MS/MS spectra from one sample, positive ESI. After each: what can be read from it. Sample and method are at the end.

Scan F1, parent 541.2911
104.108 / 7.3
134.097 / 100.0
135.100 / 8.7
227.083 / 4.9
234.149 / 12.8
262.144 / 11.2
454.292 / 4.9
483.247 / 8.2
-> Low-mass fragments fit 134.097 C9H12N+, 104.108 C5H14NO+. Formula: undetermined. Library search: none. Retention time: 705 s.

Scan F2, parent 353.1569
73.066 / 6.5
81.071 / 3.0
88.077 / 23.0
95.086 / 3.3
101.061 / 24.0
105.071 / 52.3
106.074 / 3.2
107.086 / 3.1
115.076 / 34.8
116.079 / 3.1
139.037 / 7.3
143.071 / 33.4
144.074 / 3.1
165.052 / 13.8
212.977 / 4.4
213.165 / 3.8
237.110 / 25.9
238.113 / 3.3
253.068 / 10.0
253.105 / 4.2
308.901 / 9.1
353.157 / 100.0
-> Ion C16H26NaO7+, likely [M+Na]+ of C16H26O7; structure open. Estimated probability 0.82. Retention time: 704 s.
Annotated peaks: 353.157 precursor | 253.105 C11H18NaO5+ | 253.068 C10H14NaO6+ | 237.110 C11H18NaO4+ | 165.052 C7H10NaO3+ | 139.037 C5H8NaO3+ | 115.076 C6H11O2+ | 107.086 C8H11+ | 105.071 C8H9+ | 101.061 C5H9O2+ | 95.086 C7H11+ | 81.071 C6H9+ | 73.066 C4H9O+

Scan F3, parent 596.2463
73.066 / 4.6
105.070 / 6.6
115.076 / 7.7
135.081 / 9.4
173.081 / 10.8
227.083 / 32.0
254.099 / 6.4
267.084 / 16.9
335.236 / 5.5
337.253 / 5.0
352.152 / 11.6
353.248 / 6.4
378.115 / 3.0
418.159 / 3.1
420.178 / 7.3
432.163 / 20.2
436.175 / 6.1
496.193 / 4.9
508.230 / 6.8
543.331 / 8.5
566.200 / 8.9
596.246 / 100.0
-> Low-mass fragments fit 105.070 C8H9+, 73.066 C4H9O+. Formula: undetermined. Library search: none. Retention time: 706 s.

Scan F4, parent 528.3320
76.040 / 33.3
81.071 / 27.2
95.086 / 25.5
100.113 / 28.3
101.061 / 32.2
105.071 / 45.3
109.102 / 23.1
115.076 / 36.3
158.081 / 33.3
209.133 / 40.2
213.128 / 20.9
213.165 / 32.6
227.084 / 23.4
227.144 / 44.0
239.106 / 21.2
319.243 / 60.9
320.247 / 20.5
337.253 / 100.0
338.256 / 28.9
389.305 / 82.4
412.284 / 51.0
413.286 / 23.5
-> Ion formula probably C31H46NO6+. Estimated probability 0.52. Retention time: 707 s.
Annotated peaks: 412.284 C26H38NO3+ | 389.305 C25H41O3+ | 337.253 C24H33O+ | 319.243 C24H31+ | 239.106 C16H15O2+ | 227.144 C16H19O+ | 213.165 C16H21+ | 213.128 C15H17O+ | 209.133 C16H17+ | 158.081 C7H12NO3+ | 115.076 C6H11O2+ | 109.102 C8H13+ | 105.071 C8H9+ | 101.061 C5H9O2+ | 100.113 C6H14N+ | 95.086 C7H11+ | 81.071 C6H9+ | 76.040 C2H6NO2+

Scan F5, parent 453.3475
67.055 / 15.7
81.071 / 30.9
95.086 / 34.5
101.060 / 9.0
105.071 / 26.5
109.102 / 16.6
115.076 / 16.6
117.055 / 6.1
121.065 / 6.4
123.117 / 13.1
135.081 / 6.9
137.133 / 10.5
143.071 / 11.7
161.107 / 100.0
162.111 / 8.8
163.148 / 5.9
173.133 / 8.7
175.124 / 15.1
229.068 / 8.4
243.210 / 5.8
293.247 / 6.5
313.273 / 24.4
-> Low-mass fragments fit 173.133 C13H17+, 163.148 C12H19+, 161.107 C10H13N2+, 137.133 C10H17+, 123.117 C9H15+, 117.055 C5H9O3+, 115.076 C6H11O2+, 109.102 C8H13+, 105.071 C8H9+, 95.086 C7H11+, 81.071 C6H9+, 67.055 C5H7+. Formula: undetermined. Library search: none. Retention time: 704 s.

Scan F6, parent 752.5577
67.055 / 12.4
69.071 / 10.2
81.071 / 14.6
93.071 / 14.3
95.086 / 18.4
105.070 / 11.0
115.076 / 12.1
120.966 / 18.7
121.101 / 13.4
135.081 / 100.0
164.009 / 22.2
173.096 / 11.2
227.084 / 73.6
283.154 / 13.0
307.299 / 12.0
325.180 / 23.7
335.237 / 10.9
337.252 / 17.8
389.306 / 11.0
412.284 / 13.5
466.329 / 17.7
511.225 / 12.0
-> Probably PE O-36:2, C41H80NO7P, as [M+Na]+. Another ion of the same compound would help confirm this. Estimated probability 0.80. Retention time: 711 s.
Annotated peaks: 466.329 C23H49NO6P+ | 173.096 C12H13O+ | 164.009 C2H8NNaO4P+ | 135.081 C9H11O+ | 121.101 C9H13+ | 115.076 C6H11O2+ | 105.070 C8H9+ | 95.086 C7H11+ | 93.071 C7H9+ | 81.071 C6H9+ | 69.071 C5H9+ | 67.055 C5H7+

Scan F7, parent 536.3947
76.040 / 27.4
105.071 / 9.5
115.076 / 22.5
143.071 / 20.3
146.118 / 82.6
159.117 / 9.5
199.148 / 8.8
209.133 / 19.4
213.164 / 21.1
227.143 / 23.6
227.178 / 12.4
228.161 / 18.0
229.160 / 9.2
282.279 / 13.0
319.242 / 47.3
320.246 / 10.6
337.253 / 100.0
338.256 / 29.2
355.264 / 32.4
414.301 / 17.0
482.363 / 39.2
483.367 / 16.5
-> Ion formula C31H54NO6+; adduct and structure open. Likely class: Steroids and steroid derivatives. Estimated probability 0.94. Retention time: 711 s.
Annotated peaks: 482.363 C31H48NO3+ | 282.279 C18H36NO+ | 229.160 C16H21O+ | 228.161 C12H22NO3+ | 227.143 C16H19O+ | 213.164 C16H21+ | 209.133 C16H17+ | 199.148 C15H19+ | 159.117 C12H15+ | 146.118 C7H16NO2+ | 115.076 C6H11O2+ | 105.071 C8H9+ | 76.040 C2H6NO2+

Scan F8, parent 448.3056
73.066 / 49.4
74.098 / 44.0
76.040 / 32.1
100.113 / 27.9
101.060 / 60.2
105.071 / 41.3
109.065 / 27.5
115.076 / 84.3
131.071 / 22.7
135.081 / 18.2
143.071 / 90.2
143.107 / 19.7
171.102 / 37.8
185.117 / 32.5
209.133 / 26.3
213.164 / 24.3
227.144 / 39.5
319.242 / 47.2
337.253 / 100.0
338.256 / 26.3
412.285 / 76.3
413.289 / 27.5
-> Tentatively glycocholic acid, CC(CCC(=O)NCC(=O)O)C1CCC2C3C(O)CC4CC(O)CCC4(C)C3CC(O)C12C or a related isomer (C26H43NO6, [M+H-H2O]+). Estimated probability 0.64. Retention time: 708 s.
Annotated peaks: 412.285 C26H38NO3+ | 337.253 C24H33O+ | 319.242 C24H31+ | 227.144 C16H19O+ | 213.164 C16H21+ | 209.133 C16H17+ | 185.117 C10H17O3+ | 171.102 C9H15O3+ | 143.107 C8H15O2+ | 135.081 C9H11O+ | 131.071 C6H11O3+ | 115.076 C6H11O2+ | 109.065 C7H9O+ | 105.071 C8H9+ | 101.060 C5H9O2+ | 100.113 C6H14N+ | 76.040 C2H6NO2+ | 74.098 C4H12N+ | 73.066 C4H9O+

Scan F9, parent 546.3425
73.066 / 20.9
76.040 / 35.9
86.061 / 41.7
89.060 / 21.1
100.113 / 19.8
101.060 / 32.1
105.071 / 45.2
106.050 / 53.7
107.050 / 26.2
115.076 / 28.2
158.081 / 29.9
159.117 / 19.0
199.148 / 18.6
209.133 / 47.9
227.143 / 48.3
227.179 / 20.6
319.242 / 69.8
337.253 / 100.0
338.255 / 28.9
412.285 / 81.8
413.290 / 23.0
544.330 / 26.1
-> Ion formula probably C31H48NO7+. Estimated probability 0.76. Retention time: 707 s.
Annotated peaks: 412.285 C26H38NO3+ | 337.253 C24H33O+ | 319.242 C24H31+ | 227.179 C17H23+ | 227.143 C16H19O+ | 209.133 C16H17+ | 199.148 C15H19+ | 159.117 C12H15+ | 158.081 C7H12NO3+ | 115.076 C6H11O2+ | 107.050 C7H7O+ | 106.050 C3H8NO3+ | 105.071 C8H9+ | 101.060 C5H9O2+ | 100.113 C6H14N+ | 86.061 C4H8NO+ | 76.040 C2H6NO2+ | 73.066 C4H9O+

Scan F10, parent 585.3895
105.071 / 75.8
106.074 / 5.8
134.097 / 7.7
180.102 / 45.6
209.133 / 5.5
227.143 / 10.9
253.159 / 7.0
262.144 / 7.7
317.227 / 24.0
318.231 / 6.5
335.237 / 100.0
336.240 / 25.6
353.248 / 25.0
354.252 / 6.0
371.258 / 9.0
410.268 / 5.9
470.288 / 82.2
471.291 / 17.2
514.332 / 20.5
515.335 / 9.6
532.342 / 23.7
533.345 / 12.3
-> Ion formula probably C34H53N2O6+. Estimated probability 0.53. Retention time: 710 s.
Annotated peaks: 532.342 C34H46NO4+ | 514.332 C34H44NO3+ | 371.258 C24H35O3+ | 353.248 C24H33O2+ | 335.237 C24H31O+ | 317.227 C24H29+ | 262.144 C15H20NO3+ | 253.159 C18H21O+ | 227.143 C16H19O+ | 209.133 C16H17+ | 180.102 C10H14NO2+ | 134.097 C9H12N+ | 105.071 C8H9+

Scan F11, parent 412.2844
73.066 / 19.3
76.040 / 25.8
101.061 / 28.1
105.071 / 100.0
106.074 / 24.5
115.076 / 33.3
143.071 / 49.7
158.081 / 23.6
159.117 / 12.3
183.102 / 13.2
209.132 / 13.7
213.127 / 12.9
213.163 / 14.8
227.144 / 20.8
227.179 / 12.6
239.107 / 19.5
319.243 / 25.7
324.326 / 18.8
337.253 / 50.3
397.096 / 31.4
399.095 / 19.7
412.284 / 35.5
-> Ion C26H38NO3+, likely [M+H-2H2O]+ of C26H41NO5; structure open. Estimated probability 0.86. Retention time: 706 s.
Annotated peaks: 412.284 precursor | 337.253 C24H33O+ | 319.243 C24H31+ | 239.107 C16H15O2+ | 227.179 C17H23+ | 227.144 C16H19O+ | 213.127 C15H17O+ | 209.132 C16H17+ | 183.102 C10H15O3+ | 159.117 C12H15+ | 158.081 C7H12NO3+ | 115.076 C6H11O2+ | 105.071 C8H9+ | 101.061 C5H9O2+ | 76.040 C2H6NO2+ | 73.066 C4H9O+

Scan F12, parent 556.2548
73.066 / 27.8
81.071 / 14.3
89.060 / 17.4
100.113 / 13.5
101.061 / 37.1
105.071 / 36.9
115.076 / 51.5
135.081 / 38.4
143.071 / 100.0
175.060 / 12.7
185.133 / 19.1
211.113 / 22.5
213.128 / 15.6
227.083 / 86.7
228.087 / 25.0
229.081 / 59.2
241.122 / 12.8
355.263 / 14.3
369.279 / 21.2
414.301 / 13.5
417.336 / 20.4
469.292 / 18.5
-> Low-mass fragments fit 105.071 C8H9+, 101.061 C5H9O2+, 100.113 C6H14N+, 89.060 C4H9O2+, 81.071 C6H9+, 73.066 C4H9O+. Formula: undetermined. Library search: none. Retention time: 711 s.

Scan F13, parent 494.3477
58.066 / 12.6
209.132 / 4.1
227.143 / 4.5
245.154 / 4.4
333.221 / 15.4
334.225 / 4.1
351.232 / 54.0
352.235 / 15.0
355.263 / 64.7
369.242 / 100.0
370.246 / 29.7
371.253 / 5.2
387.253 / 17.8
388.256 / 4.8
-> Ion formula probably C28H48NO6+. Another ion of the same compound would help confirm this. Some main peaks are unassigned, so the spectrum may be mixed. Retention time: 709 s.

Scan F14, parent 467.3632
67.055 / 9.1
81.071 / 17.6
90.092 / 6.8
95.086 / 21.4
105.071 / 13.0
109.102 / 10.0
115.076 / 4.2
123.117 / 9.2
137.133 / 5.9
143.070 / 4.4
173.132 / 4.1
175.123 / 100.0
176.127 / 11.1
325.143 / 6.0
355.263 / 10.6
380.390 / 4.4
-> Low-mass fragments fit 137.133 C10H17+, 123.117 C9H15+, 109.102 C8H13+, 105.071 C8H9+, 95.086 C7H11+, 90.092 C4H12NO+, 81.071 C6H9+, 67.055 C5H7+. Ranked ion formulas (unconfirmed): C30H47N2O2+, score 0.45. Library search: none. Retention time: 709 s.

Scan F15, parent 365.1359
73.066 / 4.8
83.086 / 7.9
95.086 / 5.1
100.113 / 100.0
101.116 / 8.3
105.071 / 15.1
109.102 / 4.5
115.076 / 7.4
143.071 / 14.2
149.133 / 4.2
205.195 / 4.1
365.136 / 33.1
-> Ion formula probably C20H22NaO5+. Another ion of the same compound would help confirm this. Some main peaks are unassigned, so the spectrum may be mixed. Retention time: 708 s.

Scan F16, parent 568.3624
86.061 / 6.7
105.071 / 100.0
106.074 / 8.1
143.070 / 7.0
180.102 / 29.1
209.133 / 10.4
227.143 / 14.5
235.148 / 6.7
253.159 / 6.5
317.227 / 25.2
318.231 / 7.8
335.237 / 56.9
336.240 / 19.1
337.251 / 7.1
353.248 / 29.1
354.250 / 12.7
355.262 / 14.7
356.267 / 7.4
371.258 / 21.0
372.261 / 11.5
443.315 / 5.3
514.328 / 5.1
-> Low-mass fragments fit 105.071 C8H9+, 86.061 C4H8NO+. Formula: undetermined. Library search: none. Retention time: 710 s.

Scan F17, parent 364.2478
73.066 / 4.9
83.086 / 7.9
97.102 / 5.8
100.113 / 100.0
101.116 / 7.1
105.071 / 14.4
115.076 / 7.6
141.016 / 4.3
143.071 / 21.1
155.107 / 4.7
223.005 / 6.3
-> Ranked ion formulas (unconfirmed): C21H34NO4+, score 0.79. Assuming C21H34NO4+: fragments: 155.107 C9H15O2+, 115.076 C6H11O2+, 105.071 C8H9+, 100.113 C6H14N+, 97.102 C7H13+, 83.086 C6H11+, 73.066 C4H9O+. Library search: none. Retention time: 705 s.

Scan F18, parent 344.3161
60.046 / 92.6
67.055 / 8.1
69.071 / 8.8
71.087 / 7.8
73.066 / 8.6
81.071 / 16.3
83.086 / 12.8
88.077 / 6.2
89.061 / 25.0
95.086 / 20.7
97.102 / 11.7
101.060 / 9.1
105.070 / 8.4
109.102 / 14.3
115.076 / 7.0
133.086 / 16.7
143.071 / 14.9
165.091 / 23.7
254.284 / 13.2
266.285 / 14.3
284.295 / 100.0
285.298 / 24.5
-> A weak lead: Cer 20:0;O2, C20H41NO3, [M+H]+. Estimated probability 0.62. Retention time: 703 s.
Annotated peaks: 284.295 C18H38NO+ | 266.285 C18H36N+ | 254.284 C17H36N+ | 115.076 C6H11O2+ | 109.102 C8H13+ | 105.070 C8H9+ | 101.060 C5H9O2+ | 97.102 C7H13+ | 95.086 C7H11+ | 88.077 C4H10NO+ | 83.086 C6H11+ | 81.071 C6H9+ | 73.066 C4H9O+ | 71.087 C5H11+ | 69.071 C5H9+ | 67.055 C5H7+ | 60.046 C2H6NO+

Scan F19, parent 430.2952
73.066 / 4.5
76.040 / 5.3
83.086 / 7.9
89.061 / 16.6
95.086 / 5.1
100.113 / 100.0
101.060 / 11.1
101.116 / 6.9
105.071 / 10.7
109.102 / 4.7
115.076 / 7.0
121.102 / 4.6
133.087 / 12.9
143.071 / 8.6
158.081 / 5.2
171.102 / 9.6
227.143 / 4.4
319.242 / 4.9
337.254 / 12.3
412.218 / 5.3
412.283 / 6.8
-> Tentatively glycocholic acid, CC(CCC(=O)NCC(=O)O)C1CCC2C3C(O)CC4CC(O)CCC4(C)C3CC(O)C12C or a related isomer (C26H43NO6, [M+H-2H2O]+). Likely class: Steroids and steroid derivatives. Estimated probability 0.52. Retention time: 705 s.
Annotated peaks: 337.254 C24H33O+ | 319.242 C24H31+ | 227.143 C16H19O+ | 171.102 C9H15O3+ | 158.081 C7H12NO3+ | 121.102 C9H13+ | 115.076 C6H11O2+ | 109.102 C8H13+ | 105.071 C8H9+ | 101.060 C5H9O2+ | 100.113 C6H14N+ | 95.086 C7H11+ | 83.086 C6H11+ | 76.040 C2H6NO2+ | 73.066 C4H9O+

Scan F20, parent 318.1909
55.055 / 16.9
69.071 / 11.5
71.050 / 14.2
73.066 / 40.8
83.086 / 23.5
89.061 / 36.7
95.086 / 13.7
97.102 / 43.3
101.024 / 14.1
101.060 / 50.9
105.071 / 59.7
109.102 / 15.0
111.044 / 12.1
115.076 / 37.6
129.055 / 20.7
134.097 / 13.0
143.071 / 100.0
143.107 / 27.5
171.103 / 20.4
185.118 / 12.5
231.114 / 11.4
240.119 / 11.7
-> Ion C15H28NO6+, likely [M+NH4]+ of C15H24O6; structure open. Estimated probability 0.76. Retention time: 711 s.
Annotated peaks: 185.118 C10H17O3+ | 171.103 C9H15O3+ | 143.107 C8H15O2+ | 129.055 C6H9O3+ | 115.076 C6H11O2+ | 111.044 C6H7O2+ | 109.102 C8H13+ | 105.071 C8H9+ | 101.060 C5H9O2+ | 101.024 C4H5O3+ | 97.102 C7H13+ | 95.086 C7H11+ | 89.061 C4H9O2+ | 83.086 C6H11+ | 73.066 C4H9O+ | 71.050 C4H7O+ | 69.071 C5H9+ | 55.055 C4H7+

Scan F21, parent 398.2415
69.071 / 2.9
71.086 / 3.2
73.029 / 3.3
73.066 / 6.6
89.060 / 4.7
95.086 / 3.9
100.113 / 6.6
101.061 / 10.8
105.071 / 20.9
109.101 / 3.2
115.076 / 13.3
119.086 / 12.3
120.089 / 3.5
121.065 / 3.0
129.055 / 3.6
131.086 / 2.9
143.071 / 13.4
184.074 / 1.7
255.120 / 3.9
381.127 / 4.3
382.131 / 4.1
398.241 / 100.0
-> Ion C21H33N3NaO3+, likely [M+Na]+ of C21H33N3O3; structure open. Another ion of the same compound would help confirm this. Estimated probability 0.74. Retention time: 711 s.
Annotated peaks: 398.241 precursor | 184.074 C10H11NNaO+ | 131.086 C10H11+ | 129.055 C6H9O3+ | 121.065 C8H9O+ | 119.086 C9H11+ | 115.076 C6H11O2+ | 109.101 C8H13+ | 105.071 C8H9+ | 101.061 C5H9O2+ | 100.113 C6H14N+ | 95.086 C7H11+ | 73.066 C4H9O+ | 73.029 C3H5O2+ | 71.086 C5H11+ | 69.071 C5H9+

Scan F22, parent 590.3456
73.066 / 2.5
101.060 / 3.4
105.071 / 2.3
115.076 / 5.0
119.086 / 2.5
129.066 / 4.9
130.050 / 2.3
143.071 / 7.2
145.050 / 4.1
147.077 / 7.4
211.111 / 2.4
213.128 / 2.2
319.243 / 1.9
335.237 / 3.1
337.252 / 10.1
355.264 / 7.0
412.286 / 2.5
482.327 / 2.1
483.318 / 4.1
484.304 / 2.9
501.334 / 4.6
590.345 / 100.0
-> Low-mass fragments fit 147.077 C5H11N2O3+, 130.050 C5H8NO3+, 129.066 C5H9N2O2+, 119.086 C9H11+, 105.071 C8H9+, 101.060 C5H9O2+, 73.066 C4H9O+. Formula: undetermined. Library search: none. Retention time: 710 s.

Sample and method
Sample origin: Fusarium fujikuroi
Acquired on: Q Exactive
Material: culture extract
Treatment: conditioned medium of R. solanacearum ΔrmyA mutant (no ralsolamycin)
Medium: high-nitrogen ICI medium (60 mM NH4NO3)
Project: Fusarium
Keywords: Co-Culture 10% ICI 100% ICI
